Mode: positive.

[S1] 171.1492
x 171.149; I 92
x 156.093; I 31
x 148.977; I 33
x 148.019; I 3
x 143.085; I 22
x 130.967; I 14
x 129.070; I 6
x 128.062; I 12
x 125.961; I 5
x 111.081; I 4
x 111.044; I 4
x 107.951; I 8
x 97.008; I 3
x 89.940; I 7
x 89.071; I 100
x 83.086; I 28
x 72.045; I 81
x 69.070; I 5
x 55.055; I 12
[M+H]+ of C9H18N2O; best candidate, uncertain: 3-Cyclohexyl-1,1-dimethylurea, CN(C)C(=O)NC1CCCCC1. RT = 8.8 min.
Fragment ions: 55.055 = C4H7+ loss of C5H12N2O | 69.070 = C5H9+ loss of C4H10N2O | 72.045 = C3H6NO+ loss of C6H13N | 83.086 = C6H11+ loss of C3H8N2O | 89.071 = C3H9N2O+ loss of C6H10 | 111.081 = C7H11O+ loss of C2H8N2 | 171.149 = C9H19N2O+ precursor
Chance of each structure for C9H18N2O [M+H]+: 3-Cyclohexyl-1,1-dimethylurea, CN(C)C(=O)NC1CCCCC1, p=0.55 | something else, p=0.45

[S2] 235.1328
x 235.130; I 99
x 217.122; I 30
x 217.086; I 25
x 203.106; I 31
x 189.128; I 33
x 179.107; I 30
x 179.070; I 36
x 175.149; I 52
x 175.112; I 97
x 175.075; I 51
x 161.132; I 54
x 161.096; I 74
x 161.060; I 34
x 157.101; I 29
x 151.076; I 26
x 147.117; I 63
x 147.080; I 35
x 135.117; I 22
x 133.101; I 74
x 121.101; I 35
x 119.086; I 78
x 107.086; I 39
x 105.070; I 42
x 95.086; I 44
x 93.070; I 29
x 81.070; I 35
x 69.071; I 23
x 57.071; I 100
Losses from the precursor: CH2O2 to 189.128, C4H8 to 179.070, C2H4O2 to 175.112, C2H2O3 to 161.132. Fragments with one fitting formula: 161.132 C12H17+, 161.096 C11H13O+, 157.101 C12H13+, 151.076 C9H11O2+, 147.117 C11H15+, 147.080 C10H11O+, 135.117 C10H15+, 133.101 C10H13+, 121.101 C9H13+, 119.086 C9H11+, 107.086 C8H11+, 105.070 C8H9+, 95.086 C7H11+, 93.070 C7H9+, 81.070 C6H9+, 69.071 C5H9+. RT = 9.1 min

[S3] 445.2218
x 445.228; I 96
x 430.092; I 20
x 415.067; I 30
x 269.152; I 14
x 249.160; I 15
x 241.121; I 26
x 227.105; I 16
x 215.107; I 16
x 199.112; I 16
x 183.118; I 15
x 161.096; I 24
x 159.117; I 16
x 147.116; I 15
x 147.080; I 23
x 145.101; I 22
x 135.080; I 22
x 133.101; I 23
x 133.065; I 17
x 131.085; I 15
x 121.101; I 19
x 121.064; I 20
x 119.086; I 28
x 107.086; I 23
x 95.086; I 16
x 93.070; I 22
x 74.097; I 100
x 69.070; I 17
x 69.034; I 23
Ion formula probably C25H33O7+. RT = 8.9 min.
Fragment ions: 69.034 = C4H5O+ | 69.070 = C5H9+ | 93.070 = C7H9+ | 95.086 = C7H11+ | 107.086 = C8H11+ | 119.086 = C9H11+ | 121.064 = C8H9O+ | 121.101 = C9H13+ | 131.085 = C10H11+ | 133.065 = C9H9O+ | 133.101 = C10H13+ | 135.080 = C9H11O+ | 145.101 = C11H13+ | 147.080 = C10H11O+ | 159.117 = C12H15+ | 161.096 = C11H13O+ | 183.118 = C14H15+ | 199.112 = C14H15O+ | 215.107 = C14H15O2+ | 445.228 = C25H33O7+ precursor

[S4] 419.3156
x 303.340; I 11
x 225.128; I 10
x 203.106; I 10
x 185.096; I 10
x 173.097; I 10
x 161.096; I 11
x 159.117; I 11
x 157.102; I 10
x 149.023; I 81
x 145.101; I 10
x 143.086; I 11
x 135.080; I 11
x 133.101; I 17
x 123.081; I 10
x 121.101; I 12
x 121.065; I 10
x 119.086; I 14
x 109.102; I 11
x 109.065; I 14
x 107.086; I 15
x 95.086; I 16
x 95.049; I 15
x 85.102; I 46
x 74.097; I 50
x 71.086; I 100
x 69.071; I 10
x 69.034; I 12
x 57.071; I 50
Ion C26H43O4+, likely [M+H]+ of C26H42O4; structure open. RT = 8.8 min.
Fragment ions: 57.071 = C4H9+ | 69.034 = C4H5O+ | 69.071 = C5H9+ | 71.086 = C5H11+ | 85.102 = C6H13+ | 95.049 = C6H7O+ | 95.086 = C7H11+ | 107.086 = C8H11+ | 109.065 = C7H9O+ | 109.102 = C8H13+ | 119.086 = C9H11+ | 121.065 = C8H9O+ | 121.101 = C9H13+ | 123.081 = C8H11O+ | 133.101 = C10H13+ | 135.080 = C9H11O+ | 143.086 = C11H11+ | 145.101 = C11H13+ | 149.023 = C8H5O3+ | 157.102 = C12H13+ | 159.117 = C12H15+ | 161.096 = C11H13O+ | 173.097 = C12H13O+ | 185.096 = C13H13O+ | 203.106 = C13H15O2+ | 225.128 = C16H17O+ loss of C10H26O3
Chance of each structure for C26H42O4 [M+H]+: Diisononyl phthalate, CC(C)CCCCCCOC(=O)c1ccccc1C(=O)OCCCCCCC(C)C, p=0.30 | Maxacalcitol, C=C1C(=CC=C2CCCC3(C)C2CCC3C(C)OCCC(C)(C)O)CC(O)CC1O, p=0.07 | bis(2,3-dimethylheptan-2-yl) benzene-1,2-dicarboxylate, CCCCC(C)C(C)(C)OC(=O)c1ccccc1C(=O)OC(C)(C)C(C)CCCC, p=0.07 | Bis(3,5,5-trimethylhexyl) phthalate, CC(CCOC(=O)c1ccccc1C(=O)OCCC(C)CC(C)(C)C)CC(C)(C)C, p=0.07 | something else, p=0.49

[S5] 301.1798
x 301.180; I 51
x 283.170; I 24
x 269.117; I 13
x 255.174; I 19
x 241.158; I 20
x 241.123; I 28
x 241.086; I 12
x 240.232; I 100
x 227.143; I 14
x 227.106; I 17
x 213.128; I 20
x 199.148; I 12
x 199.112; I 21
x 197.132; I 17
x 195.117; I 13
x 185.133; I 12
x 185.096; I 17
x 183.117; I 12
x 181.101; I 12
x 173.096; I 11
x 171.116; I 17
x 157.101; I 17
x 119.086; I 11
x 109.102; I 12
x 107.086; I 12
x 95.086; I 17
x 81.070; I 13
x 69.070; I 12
Ion formula C19H25O3+; adduct and structure open. RT = 8.9 min.
Fragment ions: 69.070 = C5H9+ | 81.070 = C6H9+ | 95.086 = C7H11+ | 107.086 = C8H11+ loss of C11H14O3 | 109.102 = C8H13+ loss of C11H12O3 | 119.086 = C9H11+ loss of C10H14O3 | 157.101 = C12H13+ loss of C7H12O3 | 171.116 = C13H15+ loss of C6H10O3 | 173.096 = C12H13O+ loss of C7H12O2 | 181.101 = C14H13+ loss of C5H12O3 | 183.117 = C14H15+ loss of C5H10O3 | 185.096 = C13H13O+ loss of C6H12O2 | 185.133 = C14H17+ loss of C5H8O3 | 195.117 = C15H15+ loss of C4H10O3 | 197.132 = C15H17+ loss of C4H8O3 | 199.112 = C14H15O+ loss of C5H10O2 | 199.148 = C15H19+ loss of C4H6O3 | 213.128 = C15H17O+ loss of C4H8O2 | 227.106 = C15H15O2+ loss of C4H10O | 227.143 = C16H19O+ loss of C3H6O2 | 241.123 = C16H17O2+ loss of C3H8O | 255.174 = C18H23O+ loss of CH2O2 | 283.170 = C19H23O2+ loss of H2O | 301.180 = C19H25O3+ precursor

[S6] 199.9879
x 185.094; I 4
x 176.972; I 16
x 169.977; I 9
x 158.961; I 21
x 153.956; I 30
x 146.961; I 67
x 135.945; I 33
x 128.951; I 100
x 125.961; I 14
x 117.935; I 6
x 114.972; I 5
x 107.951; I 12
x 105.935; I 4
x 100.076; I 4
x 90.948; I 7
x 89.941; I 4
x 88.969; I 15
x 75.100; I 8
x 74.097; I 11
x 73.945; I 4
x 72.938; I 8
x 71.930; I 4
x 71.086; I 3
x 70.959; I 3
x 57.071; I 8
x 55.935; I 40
Likely inorganic or metal-containing ion. RT = 8.7 min

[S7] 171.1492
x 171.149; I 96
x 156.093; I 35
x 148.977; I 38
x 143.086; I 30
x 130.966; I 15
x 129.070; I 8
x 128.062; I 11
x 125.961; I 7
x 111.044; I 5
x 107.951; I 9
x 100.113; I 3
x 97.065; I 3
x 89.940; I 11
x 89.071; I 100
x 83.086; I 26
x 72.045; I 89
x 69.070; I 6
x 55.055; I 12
[M+H]+ of C9H18N2O; best candidate, uncertain: 3-Cyclohexyl-1,1-dimethylurea, CN(C)C(=O)NC1CCCCC1. RT = 8.9 min.
Fragment ions: 55.055 = C4H7+ loss of C5H12N2O | 69.070 = C5H9+ loss of C4H10N2O | 72.045 = C3H6NO+ loss of C6H13N | 83.086 = C6H11+ loss of C3H8N2O | 89.071 = C3H9N2O+ loss of C6H10 | 171.149 = C9H19N2O+ precursor
Chance of each structure for C9H18N2O [M+H]+: 3-Cyclohexyl-1,1-dimethylurea, CN(C)C(=O)NC1CCCCC1, p=0.54 | something else, p=0.46

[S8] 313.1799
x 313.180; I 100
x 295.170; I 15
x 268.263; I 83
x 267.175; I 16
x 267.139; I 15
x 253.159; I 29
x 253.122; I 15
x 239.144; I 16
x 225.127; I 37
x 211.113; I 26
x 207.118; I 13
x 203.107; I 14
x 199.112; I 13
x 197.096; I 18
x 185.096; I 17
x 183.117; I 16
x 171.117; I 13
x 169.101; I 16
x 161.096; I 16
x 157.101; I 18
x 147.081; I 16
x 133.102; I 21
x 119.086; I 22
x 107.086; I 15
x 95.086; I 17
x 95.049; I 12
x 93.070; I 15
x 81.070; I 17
Ion formula C20H25O3+; adduct and structure open. RT = 8.8 min.
Fragment ions: 81.070 = C6H9+ | 93.070 = C7H9+ | 95.049 = C6H7O+ | 95.086 = C7H11+ | 107.086 = C8H11+ | 119.086 = C9H11+ loss of C11H14O3 | 133.102 = C10H13+ loss of C10H12O3 | 147.081 = C10H11O+ loss of C10H14O2 | 157.101 = C12H13+ loss of C8H12O3 | 161.096 = C11H13O+ loss of C9H12O2 | 169.101 = C13H13+ loss of C7H12O3 | 171.117 = C13H15+ loss of C7H10O3 | 183.117 = C14H15+ loss of C6H10O3 | 185.096 = C13H13O+ loss of C7H12O2 | 197.096 = C14H13O+ loss of C6H12O2 | 199.112 = C14H15O+ loss of C6H10O2 | 203.107 = C13H15O2+ loss of C7H10O | 207.118 = C16H15+ loss of C4H10O3 | 211.113 = C15H15O+ loss of C5H10O2 | 225.127 = C16H17O+ loss of C4H8O2 | 239.144 = C17H19O+ loss of C3H6O2 | 253.122 = C17H17O2+ loss of C3H8O | 253.159 = C18H21O+ loss of C2H4O2 | 267.139 = C18H19O2+ loss of C2H6O | 267.175 = C19H23O+ loss of CH2O2 | 295.170 = C20H23O2+ loss of H2O | 313.180 = C20H25O3+ precursor

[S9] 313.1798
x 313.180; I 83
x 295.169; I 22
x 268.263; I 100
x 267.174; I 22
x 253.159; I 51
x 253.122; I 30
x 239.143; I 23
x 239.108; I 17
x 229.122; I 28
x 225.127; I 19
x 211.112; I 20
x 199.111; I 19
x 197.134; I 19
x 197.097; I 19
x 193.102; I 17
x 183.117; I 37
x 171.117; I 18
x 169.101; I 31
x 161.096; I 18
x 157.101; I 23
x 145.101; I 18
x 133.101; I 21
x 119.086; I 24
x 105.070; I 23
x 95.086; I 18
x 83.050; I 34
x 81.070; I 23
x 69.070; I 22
Ion formula C20H25O3+; adduct and structure open. RT = 8.9 min.
Fragment ions: 69.070 = C5H9+ | 81.070 = C6H9+ | 83.050 = C5H7O+ | 95.086 = C7H11+ | 105.070 = C8H9+ | 119.086 = C9H11+ loss of C11H14O3 | 133.101 = C10H13+ loss of C10H12O3 | 145.101 = C11H13+ loss of C9H12O3 | 157.101 = C12H13+ loss of C8H12O3 | 161.096 = C11H13O+ loss of C9H12O2 | 169.101 = C13H13+ loss of C7H12O3 | 171.117 = C13H15+ loss of C7H10O3 | 183.117 = C14H15+ loss of C6H10O3 | 193.102 = C15H13+ loss of C5H12O3 | 197.097 = C14H13O+ loss of C6H12O2 | 197.134 = C15H17+ loss of C5H8O3 | 199.111 = C14H15O+ loss of C6H10O2 | 211.112 = C15H15O+ loss of C5H10O2 | 225.127 = C16H17O+ loss of C4H8O2 | 229.122 = C15H17O2+ loss of C5H8O | 239.108 = C16H15O2+ loss of C4H10O | 239.143 = C17H19O+ loss of C3H6O2 | 253.122 = C17H17O2+ loss of C3H8O | 253.159 = C18H21O+ loss of C2H4O2 | 267.174 = C19H23O+ loss of CH2O2 | 295.169 = C20H23O2+ loss of H2O | 313.180 = C20H25O3+ precursor

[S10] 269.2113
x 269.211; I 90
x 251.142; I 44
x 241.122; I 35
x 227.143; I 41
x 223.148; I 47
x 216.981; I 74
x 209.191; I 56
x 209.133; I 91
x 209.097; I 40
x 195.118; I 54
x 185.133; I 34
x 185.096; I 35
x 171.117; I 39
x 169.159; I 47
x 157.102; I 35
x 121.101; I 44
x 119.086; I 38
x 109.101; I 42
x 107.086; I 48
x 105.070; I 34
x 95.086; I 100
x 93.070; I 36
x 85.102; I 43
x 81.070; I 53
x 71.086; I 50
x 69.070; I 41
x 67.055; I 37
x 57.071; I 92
Ion formula probably C16H29O3+. RT = 9.7 min.
Fragment ions: 57.071 = C4H9+ | 67.055 = C5H7+ | 69.070 = C5H9+ | 71.086 = C5H11+ loss of C11H18O3 | 81.070 = C6H9+ loss of C10H20O3 | 85.102 = C6H13+ loss of C10H16O3 | 93.070 = C7H9+ loss of C9H20O3 | 95.086 = C7H11+ loss of C9H18O3 | 105.070 = C8H9+ loss of C8H20O3 | 107.086 = C8H11+ loss of C8H18O3 | 109.101 = C8H13+ loss of C8H16O3 | 119.086 = C9H11+ loss of C7H18O3 | 121.101 = C9H13+ loss of C7H16O3 | 169.159 = C11H21O+ loss of C5H8O2 | 171.117 = C13H15+ loss of C3H14O3 | 185.133 = C14H17+ loss of C2H12O3 | 209.191 = C14H25O+ loss of C2H4O2 | 269.211 = C16H29O3+ precursor
Chance of each structure for C16H28O3 [M+H]+: COC(C)(C)CCCC(C)CC=CC(C)=CC(=O)O, p=0.29 | COC(=O)C=C(C)C=CCC(C)CCCC(C)(C)O, p=0.11 | something else, p=0.60

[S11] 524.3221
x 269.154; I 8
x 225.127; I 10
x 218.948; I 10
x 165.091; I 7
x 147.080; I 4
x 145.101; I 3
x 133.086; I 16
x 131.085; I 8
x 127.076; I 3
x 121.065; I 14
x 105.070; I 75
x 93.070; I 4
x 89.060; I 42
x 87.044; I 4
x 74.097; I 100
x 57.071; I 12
Ion formula probably C28H46NO8+. RT = 9.2 min.
Fragment ions: 57.071 = C4H9+ | 105.070 = C8H9+ | 121.065 = C8H9O+ | 131.085 = C10H11+ | 165.091 = C10H13O2+ | 225.127 = C16H17O+ | 269.154 = C18H21O2+

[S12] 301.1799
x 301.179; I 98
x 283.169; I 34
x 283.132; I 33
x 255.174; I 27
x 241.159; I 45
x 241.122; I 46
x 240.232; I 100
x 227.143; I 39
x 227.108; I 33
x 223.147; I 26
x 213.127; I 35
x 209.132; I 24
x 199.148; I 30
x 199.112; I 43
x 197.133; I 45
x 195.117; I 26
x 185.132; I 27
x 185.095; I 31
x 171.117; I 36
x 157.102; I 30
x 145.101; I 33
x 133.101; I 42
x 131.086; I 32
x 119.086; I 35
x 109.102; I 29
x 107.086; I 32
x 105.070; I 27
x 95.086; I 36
Ion formula C19H25O3+; adduct and structure open. RT = 9.6 min.
Fragment ions: 95.086 = C7H11+ | 105.070 = C8H9+ loss of C11H16O3 | 107.086 = C8H11+ loss of C11H14O3 | 109.102 = C8H13+ loss of C11H12O3 | 119.086 = C9H11+ loss of C10H14O3 | 131.086 = C10H11+ loss of C9H14O3 | 133.101 = C10H13+ loss of C9H12O3 | 145.101 = C11H13+ loss of C8H12O3 | 157.102 = C12H13+ loss of C7H12O3 | 171.117 = C13H15+ loss of C6H10O3 | 185.132 = C14H17+ loss of C5H8O3 | 195.117 = C15H15+ loss of C4H10O3 | 197.133 = C15H17+ loss of C4H8O3 | 199.112 = C14H15O+ loss of C5H10O2 | 199.148 = C15H19+ loss of C4H6O3 | 209.132 = C16H17+ loss of C3H8O3 | 213.127 = C15H17O+ loss of C4H8O2 | 227.108 = C15H15O2+ loss of C4H10O | 227.143 = C16H19O+ loss of C3H6O2 | 241.159 = C17H21O+ loss of C2H4O2 | 301.179 = C19H25O3+ precursor

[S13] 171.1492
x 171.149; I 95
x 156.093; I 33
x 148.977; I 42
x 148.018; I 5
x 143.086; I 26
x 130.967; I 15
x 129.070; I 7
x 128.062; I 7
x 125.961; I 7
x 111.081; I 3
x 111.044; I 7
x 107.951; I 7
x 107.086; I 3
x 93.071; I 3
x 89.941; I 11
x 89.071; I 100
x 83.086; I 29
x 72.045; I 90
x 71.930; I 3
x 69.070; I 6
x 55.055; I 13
[M+H]+ of C9H18N2O; best candidate, uncertain: 3-Cyclohexyl-1,1-dimethylurea, CN(C)C(=O)NC1CCCCC1. RT = 8.6 min.
Fragment ions: 55.055 = C4H7+ loss of C5H12N2O | 69.070 = C5H9+ loss of C4H10N2O | 72.045 = C3H6NO+ loss of C6H13N | 83.086 = C6H11+ loss of C3H8N2O | 89.071 = C3H9N2O+ loss of C6H10 | 171.149 = C9H19N2O+ precursor
Chance of each structure for C9H18N2O [M+H]+: 3-Cyclohexyl-1,1-dimethylurea, CN(C)C(=O)NC1CCCCC1, p=0.54 | something else, p=0.46

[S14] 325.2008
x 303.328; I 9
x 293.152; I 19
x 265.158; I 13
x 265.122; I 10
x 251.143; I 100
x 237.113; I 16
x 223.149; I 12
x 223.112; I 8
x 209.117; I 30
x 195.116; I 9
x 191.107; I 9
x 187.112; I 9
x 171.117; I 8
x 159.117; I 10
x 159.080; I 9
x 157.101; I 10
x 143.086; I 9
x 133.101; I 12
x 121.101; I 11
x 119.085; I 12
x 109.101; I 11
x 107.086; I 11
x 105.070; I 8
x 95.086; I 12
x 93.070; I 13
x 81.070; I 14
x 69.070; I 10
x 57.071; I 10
Ion C18H29O5+, likely [M+H]+ of C18H28O5; structure open. This scan alone may not settle the call. RT = 9.7 min.
Fragment ions: 57.071 = C4H9+ | 69.070 = C5H9+ | 81.070 = C6H9+ | 93.070 = C7H9+ | 95.086 = C7H11+ | 105.070 = C8H9+ | 107.086 = C8H11+ | 109.101 = C8H13+ | 119.085 = C9H11+ | 121.101 = C9H13+ | 133.101 = C10H13+ loss of C8H16O5 | 143.086 = C11H11+ loss of C7H18O5 | 157.101 = C12H13+ loss of C6H16O5 | 159.080 = C11H11O+ loss of C7H18O4 | 159.117 = C12H15+ loss of C6H14O5 | 171.117 = C13H15+ loss of C5H14O5 | 191.107 = C12H15O2+ loss of C6H14O3 | 209.117 = C12H17O3+ loss of C6H12O2 | 223.112 = C16H15O+ loss of C2H14O4 | 223.149 = C17H19+ loss of CH10O5 | 237.113 = C13H17O4+ loss of C5H12O

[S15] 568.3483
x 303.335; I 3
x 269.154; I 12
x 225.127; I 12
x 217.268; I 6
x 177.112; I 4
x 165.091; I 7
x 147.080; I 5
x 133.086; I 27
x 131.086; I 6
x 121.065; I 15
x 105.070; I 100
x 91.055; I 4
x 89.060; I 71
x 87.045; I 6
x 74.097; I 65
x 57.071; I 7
Ion formula probably C30H50NO9+. This scan alone may not settle the call. RT = 9.2 min.
Fragment ions: 57.071 = C4H9+ | 87.045 = C4H7O2+ | 89.060 = C4H9O2+ | 105.070 = C8H9+ | 121.065 = C8H9O+ | 131.086 = C10H11+ | 133.086 = C6H13O3+ | 147.080 = C10H11O+ | 165.091 = C10H13O2+ | 177.112 = C8H17O4+ | 225.127 = C16H17O+ | 269.154 = C18H21O2+

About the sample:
Source given for the study: environmental samples
MS platform: Q Exactive HF
Preparation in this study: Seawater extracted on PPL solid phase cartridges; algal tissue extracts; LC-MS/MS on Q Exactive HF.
Extract: PPL solid phase extraction
Water position: Benthos
Material: seawater dissolved organic matter
Setting: kelp forest site 1
Title: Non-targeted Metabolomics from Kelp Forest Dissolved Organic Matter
